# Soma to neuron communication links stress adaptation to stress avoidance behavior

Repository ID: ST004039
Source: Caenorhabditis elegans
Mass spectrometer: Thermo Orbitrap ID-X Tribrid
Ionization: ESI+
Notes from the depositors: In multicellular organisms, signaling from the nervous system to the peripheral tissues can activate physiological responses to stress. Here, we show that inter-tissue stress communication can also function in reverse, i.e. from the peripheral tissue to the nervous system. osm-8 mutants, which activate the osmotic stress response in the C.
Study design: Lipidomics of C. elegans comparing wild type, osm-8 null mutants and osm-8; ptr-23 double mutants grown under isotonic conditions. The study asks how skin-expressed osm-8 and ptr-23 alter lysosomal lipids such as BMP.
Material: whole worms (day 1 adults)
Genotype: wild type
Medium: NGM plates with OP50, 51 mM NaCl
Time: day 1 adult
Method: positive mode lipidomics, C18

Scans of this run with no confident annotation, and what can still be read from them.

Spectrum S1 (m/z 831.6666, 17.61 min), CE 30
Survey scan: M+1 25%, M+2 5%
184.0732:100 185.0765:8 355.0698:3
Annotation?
Likely the lipid PC 39:1 (C47H92NO8P, [M+H]+). What was isolated is the M+1 isotope of that ion. Estimated probability 0.79.

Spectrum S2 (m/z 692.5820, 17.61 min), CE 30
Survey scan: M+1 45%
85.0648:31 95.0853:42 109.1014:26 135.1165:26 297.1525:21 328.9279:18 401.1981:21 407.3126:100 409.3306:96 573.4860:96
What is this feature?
Fragment formulas: 573.4860 C37H65O4+, 409.3306 C25H45O4+, 95.0853 C7H11+. Tentative composition C42H78NO6+. Estimated probability 0.86.

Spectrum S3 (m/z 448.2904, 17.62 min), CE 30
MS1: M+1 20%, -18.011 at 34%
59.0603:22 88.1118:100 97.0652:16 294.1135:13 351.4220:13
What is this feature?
Fragments with one fitting formula: 88.1118 C5H14N+, 59.0603 C2H7N2+.
